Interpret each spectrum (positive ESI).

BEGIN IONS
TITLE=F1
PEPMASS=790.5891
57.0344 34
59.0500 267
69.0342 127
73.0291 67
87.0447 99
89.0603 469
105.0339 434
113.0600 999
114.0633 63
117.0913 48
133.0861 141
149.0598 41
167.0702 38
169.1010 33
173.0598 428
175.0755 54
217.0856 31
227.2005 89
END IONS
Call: Fragments with one fitting formula: 113.0600 C6H9O2+, 89.0603 C4H9O2+, 87.0447 C4H7O2+, 73.0291 C3H5O2+, 69.0342 C4H5O+, 59.0500 C3H7O+. RT 1369 s.

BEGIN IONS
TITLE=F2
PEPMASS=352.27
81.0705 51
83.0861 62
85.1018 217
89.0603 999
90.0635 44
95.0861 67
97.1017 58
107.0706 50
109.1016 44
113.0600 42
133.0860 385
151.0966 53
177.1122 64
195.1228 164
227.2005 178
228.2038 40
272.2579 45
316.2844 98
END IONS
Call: Fragments with one fitting formula: 97.1017 C7H13+, 95.0861 C7H11+, 89.0603 C4H9O2+, 85.1018 C6H13+, 83.0861 C6H11+, 81.0705 C6H9+. RT 1369 s.

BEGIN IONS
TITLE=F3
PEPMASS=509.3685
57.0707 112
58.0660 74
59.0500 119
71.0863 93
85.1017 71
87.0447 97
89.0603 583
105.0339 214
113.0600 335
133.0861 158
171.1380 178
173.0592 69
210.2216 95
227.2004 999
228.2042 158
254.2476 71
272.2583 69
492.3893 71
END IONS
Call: Fragments with one fitting formula: 113.0600 C6H9O2+, 89.0603 C4H9O2+, 87.0447 C4H7O2+, 85.1017 C6H13+, 71.0863 C5H11+, 59.0500 C3H7O+, 58.0660 C3H8N+, 57.0707 C4H9+. RT 1370 s.

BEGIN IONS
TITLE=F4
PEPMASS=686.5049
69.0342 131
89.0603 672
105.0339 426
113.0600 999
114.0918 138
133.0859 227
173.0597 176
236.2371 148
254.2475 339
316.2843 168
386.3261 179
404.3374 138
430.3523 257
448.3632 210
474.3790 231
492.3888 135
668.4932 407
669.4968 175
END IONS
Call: Fragments with one fitting formula: 114.0918 C6H12NO+, 113.0600 C6H9O2+, 89.0603 C4H9O2+, 69.0342 C4H5O+. RT 1370 s.

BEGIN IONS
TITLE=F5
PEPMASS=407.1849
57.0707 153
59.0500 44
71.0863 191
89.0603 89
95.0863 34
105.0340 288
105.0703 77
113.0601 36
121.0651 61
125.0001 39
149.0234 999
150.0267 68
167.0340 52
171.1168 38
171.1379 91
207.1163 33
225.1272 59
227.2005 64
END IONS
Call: Fragments with one fitting formula: 121.0651 C8H9O+, 105.0703 C8H9+, 89.0603 C4H9O2+, 71.0863 C5H11+, 57.0707 C4H9+. RT 1372 s.

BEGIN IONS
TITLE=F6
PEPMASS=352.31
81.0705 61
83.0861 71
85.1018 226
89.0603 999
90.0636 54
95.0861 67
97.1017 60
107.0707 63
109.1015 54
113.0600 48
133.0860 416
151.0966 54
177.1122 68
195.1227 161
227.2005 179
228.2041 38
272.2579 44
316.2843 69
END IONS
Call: Fragments with one fitting formula: 109.1015 C8H13+, 107.0707 C4H11O3+, 97.1017 C7H13+, 95.0861 C7H11+, 89.0603 C4H9O2+, 85.1018 C6H13+, 83.0861 C6H11+, 81.0705 C6H9+. RT 1373 s.

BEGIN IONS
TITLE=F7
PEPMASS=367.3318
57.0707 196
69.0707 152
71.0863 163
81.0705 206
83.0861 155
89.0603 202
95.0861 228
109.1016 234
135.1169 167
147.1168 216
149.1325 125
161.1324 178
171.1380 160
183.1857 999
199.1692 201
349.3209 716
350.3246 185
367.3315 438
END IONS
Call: Fragments with one fitting formula: 149.1325 C11H17+, 147.1168 C11H15+, 135.1169 C10H15+, 109.1016 C8H13+, 95.0861 C7H11+, 89.0603 C4H9O2+, 83.0861 C6H11+, 81.0705 C6H9+, 71.0863 C5H11+, 69.0707 C5H9+, 57.0707 C4H9+. RT 1374 s.

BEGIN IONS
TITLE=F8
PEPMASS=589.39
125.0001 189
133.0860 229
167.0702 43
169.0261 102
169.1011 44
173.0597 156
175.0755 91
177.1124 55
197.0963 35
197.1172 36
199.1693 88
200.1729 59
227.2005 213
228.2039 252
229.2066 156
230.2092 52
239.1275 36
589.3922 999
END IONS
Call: No confident match or formula. RT 1375 s.

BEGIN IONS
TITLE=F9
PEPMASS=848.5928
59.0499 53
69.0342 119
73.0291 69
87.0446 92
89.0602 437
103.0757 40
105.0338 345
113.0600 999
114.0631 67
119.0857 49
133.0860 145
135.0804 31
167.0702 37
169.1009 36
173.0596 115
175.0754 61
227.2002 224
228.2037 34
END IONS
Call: Fragments with one fitting formula: 113.0600 C6H9O2+, 89.0602 C4H9O2+, 87.0446 C4H7O2+, 73.0291 C3H5O2+, 69.0342 C4H5O+, 59.0499 C3H7O+. RT 1378 s.

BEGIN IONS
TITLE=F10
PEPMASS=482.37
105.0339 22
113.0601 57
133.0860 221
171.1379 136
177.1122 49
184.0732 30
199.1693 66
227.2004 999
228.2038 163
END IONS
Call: Fragments with one fitting formula: 113.0601 C6H9O2+. RT 1379 s.

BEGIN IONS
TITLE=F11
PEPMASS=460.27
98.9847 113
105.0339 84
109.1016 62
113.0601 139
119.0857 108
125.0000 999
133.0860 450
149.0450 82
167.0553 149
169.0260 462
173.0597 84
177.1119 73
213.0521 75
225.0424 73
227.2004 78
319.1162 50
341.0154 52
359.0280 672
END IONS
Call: Fragments with one fitting formula: 119.0857 C9H11+, 113.0601 C6H9O2+, 109.1016 C8H13+. RT 1380 s.

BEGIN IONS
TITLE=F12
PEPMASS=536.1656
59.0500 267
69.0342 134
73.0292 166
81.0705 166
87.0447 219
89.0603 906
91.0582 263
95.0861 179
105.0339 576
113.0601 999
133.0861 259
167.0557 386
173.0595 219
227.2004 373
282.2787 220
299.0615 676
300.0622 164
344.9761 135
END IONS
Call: Fragments with one fitting formula: 113.0601 C6H9O2+, 95.0861 C7H11+, 89.0603 C4H9O2+, 87.0447 C4H7O2+, 81.0705 C6H9+, 73.0292 C3H5O2+, 69.0342 C4H5O+, 59.0500 C3H7O+. RT 1380 s.

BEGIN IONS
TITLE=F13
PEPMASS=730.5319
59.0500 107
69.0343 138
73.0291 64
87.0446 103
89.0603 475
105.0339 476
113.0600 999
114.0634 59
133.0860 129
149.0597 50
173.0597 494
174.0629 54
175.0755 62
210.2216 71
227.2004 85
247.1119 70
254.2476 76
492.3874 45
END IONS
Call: Fragments with one fitting formula: 113.0600 C6H9O2+, 89.0603 C4H9O2+, 87.0446 C4H7O2+, 73.0291 C3H5O2+, 69.0343 C4H5O+, 59.0500 C3H7O+. RT 1381 s.

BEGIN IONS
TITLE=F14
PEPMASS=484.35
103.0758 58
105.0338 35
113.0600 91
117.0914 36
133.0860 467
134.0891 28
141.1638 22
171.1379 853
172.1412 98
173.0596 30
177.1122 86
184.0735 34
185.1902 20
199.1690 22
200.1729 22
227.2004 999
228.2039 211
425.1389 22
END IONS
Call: Fragments with one fitting formula: 113.0600 C6H9O2+, 103.0758 C5H11O2+. RT 1383 s.

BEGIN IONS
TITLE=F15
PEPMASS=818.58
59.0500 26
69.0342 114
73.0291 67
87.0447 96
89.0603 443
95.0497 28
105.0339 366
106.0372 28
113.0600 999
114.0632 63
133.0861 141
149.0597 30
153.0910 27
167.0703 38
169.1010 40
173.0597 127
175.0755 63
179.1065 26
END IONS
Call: Fragments with one fitting formula: 113.0600 C6H9O2+, 89.0603 C4H9O2+, 87.0447 C4H7O2+, 73.0291 C3H5O2+, 69.0342 C4H5O+. RT 1384 s.

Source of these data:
Organism: Theonella swinhoei
MS platform: Q Exactive
Preparation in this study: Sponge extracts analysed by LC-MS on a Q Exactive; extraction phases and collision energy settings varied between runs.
Dataset: Theonella swinhoei (white chemotype)
